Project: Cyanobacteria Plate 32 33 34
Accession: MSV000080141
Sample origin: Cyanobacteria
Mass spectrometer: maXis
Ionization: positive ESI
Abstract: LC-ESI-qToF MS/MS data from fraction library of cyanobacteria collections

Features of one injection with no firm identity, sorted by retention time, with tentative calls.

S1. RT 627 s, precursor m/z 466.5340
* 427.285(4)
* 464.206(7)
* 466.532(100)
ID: Tentative composition C32H68N+. This scan alone may not settle the call.

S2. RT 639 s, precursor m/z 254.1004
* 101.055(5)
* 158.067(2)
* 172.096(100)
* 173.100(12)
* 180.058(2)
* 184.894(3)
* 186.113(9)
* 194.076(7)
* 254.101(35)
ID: Likely formula C10H17NO5 ([M+Na]+, ion C10H17NNaO5+). Class: Carboxylic acids and derivatives. This scan alone may not settle the call. Estimated probability 0.71.
Possible structures for C10H17NO5 [M+Na]+ (probability): 2-[acetyl(2-acetyloxyethyl)amino]ethyl acetate, CC(=O)OCCN(CCOC(C)=O)C(C)=O, p=25%; CC(=O)OC1CN2CCC(O)C2C(O)C1O, p=5%; (2-acetamido-3-acetyloxy-2-methylpropyl) acetate, CC(=O)NC(C)(COC(C)=O)COC(C)=O, p=3%; not listed, p=67%
Fragment ions: m/z 172.096 C8H14NO3+ (loss of C2H3NaO2); m/z 186.113 C9H16NO3+ (loss of CHNaO2); m/z 254.101 precursor

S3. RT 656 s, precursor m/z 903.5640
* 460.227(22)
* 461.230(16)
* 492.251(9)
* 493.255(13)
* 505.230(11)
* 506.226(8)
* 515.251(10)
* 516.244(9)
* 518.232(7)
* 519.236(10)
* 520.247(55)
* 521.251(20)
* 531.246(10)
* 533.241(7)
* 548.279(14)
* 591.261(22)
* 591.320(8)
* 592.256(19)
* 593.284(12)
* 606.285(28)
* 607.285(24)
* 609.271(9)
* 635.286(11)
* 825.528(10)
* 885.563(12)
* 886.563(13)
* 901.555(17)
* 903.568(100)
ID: Tentative composition C55H75N4O7+. This scan alone may not settle the call. Estimated probability 0.79.
Fragment ions: m/z 460.227 C32H30NO2+; m/z 505.230 C29H33N2O6+; m/z 506.226 C28H32N3O6+; m/z 518.232 C34H32NO4+; m/z 531.246 C31H35N2O6+; m/z 591.261 C35H35N4O5+; m/z 592.256 C36H36N2O6+•; m/z 606.285 C38H40NO6+; m/z 609.271 C35H37N4O6+; m/z 635.286 C37H39N4O6+; m/z 825.528 C53H69N4O4+ (loss of C2H6O3); m/z 886.563 C55H74N4O6+•; m/z 903.568 precursor

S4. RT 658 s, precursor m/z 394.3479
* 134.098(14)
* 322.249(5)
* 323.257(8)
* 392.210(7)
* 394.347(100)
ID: The ion is C28H44N+. This scan alone may not settle the call.

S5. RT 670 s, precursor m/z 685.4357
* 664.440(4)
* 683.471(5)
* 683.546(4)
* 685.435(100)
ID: Tentative composition C42H63NaO4P+. This ion alone may not settle the call.

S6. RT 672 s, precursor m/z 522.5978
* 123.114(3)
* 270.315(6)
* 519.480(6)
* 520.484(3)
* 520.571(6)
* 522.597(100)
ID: The ion is C36H76N+.

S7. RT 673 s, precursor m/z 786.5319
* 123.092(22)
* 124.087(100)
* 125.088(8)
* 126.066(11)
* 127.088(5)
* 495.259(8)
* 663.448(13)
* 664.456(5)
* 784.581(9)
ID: Fragments with one fitting formula: 127.088 C6H11N2O+, 126.066 C5H8N3O+, 123.092 C7H11N2+. No confident formula. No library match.

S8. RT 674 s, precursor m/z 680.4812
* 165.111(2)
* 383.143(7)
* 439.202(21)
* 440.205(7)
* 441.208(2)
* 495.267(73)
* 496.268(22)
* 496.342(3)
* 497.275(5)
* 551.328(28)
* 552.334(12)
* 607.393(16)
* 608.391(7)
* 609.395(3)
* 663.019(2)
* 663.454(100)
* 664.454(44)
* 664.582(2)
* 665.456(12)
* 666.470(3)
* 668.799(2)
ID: [M+NH4]+ of C42H63O4P, probably Tris(2,4-di-tert-butylphenyl)phosphate, CC(C)(C)c1ccc(OP(=O)(Oc2ccc(C(C)(C)C)cc2C(C)(C)C)Oc2ccc(C(C)(C)C)cc2C(C)(C)C)c(C(C)(C)C)c1. Estimated probability 0.79.
Possible structures for C42H63O4P [M+NH4]+ (probability): Tris(2,4-di-tert-butylphenyl)phosphate, CC(C)(C)c1ccc(OP(=O)(Oc2ccc(C(C)(C)C)cc2C(C)(C)C)Oc2ccc(C(C)(C)C)cc2C(C)(C)C)c(C(C)(C)C)c1, p=79%; not listed, p=21%
Fragment ions: m/z 383.143 C22H24O4P+; m/z 439.202 C26H32O4P+; m/z 495.267 C30H40O4P+; m/z 551.328 C34H48O4P+; m/z 607.393 C38H56O4P+ (loss of C4H11N); m/z 663.454 C42H64O4P+ (loss of NH3)

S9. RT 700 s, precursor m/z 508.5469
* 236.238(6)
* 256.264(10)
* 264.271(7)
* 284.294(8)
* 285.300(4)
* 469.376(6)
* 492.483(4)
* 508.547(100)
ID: The ion is C34H70NO+. This scan alone may not settle the call. Estimated probability 0.92.
Possible structures for C34H69NO [M+H]+ (probability): N-octadecylhexadecanamide, CCCCCCCCCCCCCCCCCCNC(=O)CCCCCCCCCCCCCCC, p=30%; N-octadecan-9-ylhexadecanamide, CCCCCCCCCCCCCCCC(=O)NC(CCCCCCCC)CCCCCCCCC, p=5%; not listed, p=65%
Fragment ions: m/z 236.238 C16H30N+; m/z 256.264 C16H34NO+; m/z 284.294 C18H38NO+; m/z 508.547 precursor

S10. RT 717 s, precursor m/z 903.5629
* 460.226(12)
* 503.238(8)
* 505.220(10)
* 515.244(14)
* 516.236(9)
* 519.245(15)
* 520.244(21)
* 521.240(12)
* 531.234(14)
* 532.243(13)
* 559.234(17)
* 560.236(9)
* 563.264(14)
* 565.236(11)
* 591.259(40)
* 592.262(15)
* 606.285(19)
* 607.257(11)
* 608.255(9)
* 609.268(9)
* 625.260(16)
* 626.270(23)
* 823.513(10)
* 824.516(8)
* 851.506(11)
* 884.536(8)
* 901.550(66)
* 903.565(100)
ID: Tentative composition C55H75N4O7+. This scan alone may not settle the call. Estimated probability 0.73.
Fragment ions: m/z 503.238 C29H33N3O5+•; m/z 516.236 C31H34NO6+; m/z 531.234 C32H35O7+; m/z 532.243 C30H34N3O6+; m/z 559.234 C34H31N4O4+; m/z 563.264 C34H35N4O4+; m/z 565.236 C34H33N2O6+; m/z 591.259 C35H35N4O5+; m/z 606.285 C38H40NO6+; m/z 607.257 C35H35N4O6+; m/z 608.255 C36H36N2O7+•; m/z 609.268 C35H37N4O6+; m/z 626.270 C35H38N4O7+•; m/z 823.513 C53H67N4O4+ (loss of C2H8O3); m/z 824.516 C50H70N3O7+ (loss of C5H5N); m/z 851.506 C54H67N4O5+ (loss of CH8O2); m/z 903.565 precursor

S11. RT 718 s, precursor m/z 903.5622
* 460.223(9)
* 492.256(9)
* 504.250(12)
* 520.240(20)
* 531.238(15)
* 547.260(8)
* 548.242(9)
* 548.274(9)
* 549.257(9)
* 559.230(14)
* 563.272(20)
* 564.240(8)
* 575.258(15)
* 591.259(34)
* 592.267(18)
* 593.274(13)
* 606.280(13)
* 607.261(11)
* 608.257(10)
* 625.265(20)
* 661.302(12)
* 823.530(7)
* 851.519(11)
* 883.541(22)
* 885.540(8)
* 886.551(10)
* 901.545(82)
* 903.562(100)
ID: Tentative composition C55H75N4O7+. This scan alone may not settle the call. Estimated probability 0.73.
Fragment ions: m/z 460.223 C27H30N3O4+; m/z 547.260 C35H35N2O4+; m/z 548.274 C31H38N3O6+; m/z 549.257 C31H37N2O7+; m/z 563.272 C32H39N2O7+; m/z 564.240 C35H34NO6+; m/z 591.259 C35H35N4O5+; m/z 592.267 C37H38NO6+; m/z 593.274 C35H37N4O5+; m/z 606.280 C36H38N4O5+•; m/z 625.265 C35H37N4O7+; m/z 661.302 C39H41N4O6+; m/z 823.530 C51H71N2O7+ (loss of C4H4N2); m/z 851.519 C55H69N3O5+•; m/z 903.562 precursor

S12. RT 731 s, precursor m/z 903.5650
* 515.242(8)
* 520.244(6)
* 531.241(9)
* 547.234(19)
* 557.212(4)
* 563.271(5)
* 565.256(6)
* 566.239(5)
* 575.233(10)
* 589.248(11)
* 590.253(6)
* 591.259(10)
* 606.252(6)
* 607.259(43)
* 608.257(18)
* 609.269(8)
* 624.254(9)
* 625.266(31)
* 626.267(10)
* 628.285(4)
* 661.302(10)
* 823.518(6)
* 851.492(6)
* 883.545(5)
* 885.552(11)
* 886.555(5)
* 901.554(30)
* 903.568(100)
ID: Tentative composition C55H75N4O7+. Class: Tetrapyrroles and derivatives. Estimated probability 0.76.
Possible structures for C55H74N4O7 [M+H]+ (probability): C=Cc1c(C)c2cc3nc(c4c5nc(cc6[nH]c(cc1[nH]2)c(C)c6CC)C(C)=C5C(=O)OC4(O)C(=O)OC)C(CCC(=O)OCC=C(C)CCCC(C)CCCC(C)CCCC(C)C)C3C, p=20%; C=Cc1c(C)c2cc3nc(c4c5nc(cc6[nH]c(cc1[nH]2)c(C)c6CC)C(C)=C5C1(O)OOC41C(=O)OC)C(CCC(=O)OCC=C(C)CCCC(C)CCCC(C)CCCC(C)C)C3C, p=8%; C=Cc1c(C)c2cc3nc(c4c5[nH]c(cc6nc(cc1[nH]2)C(CO)=C6CC)c(C)c5C(=O)C4C(=O)OC)C(O)(CCC(=O)OCC=C(C)CCCC(C)CCCC(C)CCCC(C)C)C3C (in silico), p=3%; not listed, p=69%
Fragment ions: m/z 520.244 C29H34N3O6+; m/z 547.234 C33H31N4O4+; m/z 557.212 C31H31N3O7+•; m/z 563.271 C32H39N2O7+; m/z 565.256 C36H37O6+; m/z 566.239 C34H34N2O6+•; m/z 575.233 C36H33NO6+•; m/z 589.248 C35H33N4O5+; m/z 590.253 C37H36NO6+; m/z 591.259 C35H35N4O5+; m/z 606.252 C37H36NO7+; m/z 607.259 C37H37NO7+•; m/z 609.269 C35H37N4O6+; m/z 624.254 C35H36N4O7+•; m/z 625.266 C35H37N4O7+; m/z 661.302 C39H41N4O6+; m/z 823.518 C53H67N4O4+ (loss of C2H8O3); m/z 885.552 C55H73N4O6+ (loss of H2O); m/z 903.568 precursor

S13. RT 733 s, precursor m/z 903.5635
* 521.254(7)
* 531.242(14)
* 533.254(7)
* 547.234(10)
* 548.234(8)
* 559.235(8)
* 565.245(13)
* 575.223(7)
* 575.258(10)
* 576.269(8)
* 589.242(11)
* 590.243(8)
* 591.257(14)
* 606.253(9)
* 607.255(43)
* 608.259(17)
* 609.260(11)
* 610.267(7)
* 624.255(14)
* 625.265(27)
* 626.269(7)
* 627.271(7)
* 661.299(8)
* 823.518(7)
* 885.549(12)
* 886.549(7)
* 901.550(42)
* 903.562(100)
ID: Tentative composition C55H75N4O7+. Estimated probability 0.78.
Possible structures for C55H74N4O7 [M+H]+ (probability): C=Cc1c(C)c2cc3nc(c4c5nc(cc6[nH]c(cc1[nH]2)c(C)c6CC)C(C)=C5C(=O)OC4(O)C(=O)OC)C(CCC(=O)OCC=C(C)CCCC(C)CCCC(C)CCCC(C)C)C3C, p=22%; not listed, p=78%
Fragment ions: m/z 531.242 C33H31N4O3+; m/z 547.234 C33H31N4O4+; m/z 559.235 C34H31N4O4+; m/z 565.245 C33H33N4O5+; m/z 575.258 C32H37N3O7+•; m/z 576.269 C32H38N3O7+; m/z 589.242 C35H33N4O5+; m/z 590.243 C36H34N2O6+•; m/z 591.257 C35H35N4O5+; m/z 607.255 C35H35N4O6+; m/z 610.267 C36H38N2O7+•; m/z 624.255 C35H36N4O7+•; m/z 625.265 C35H37N4O7+; m/z 661.299 C39H41N4O6+; m/z 823.518 C53H67N4O4+ (loss of C2H8O3); m/z 885.549 C55H73N4O6+ (loss of H2O); m/z 903.562 precursor
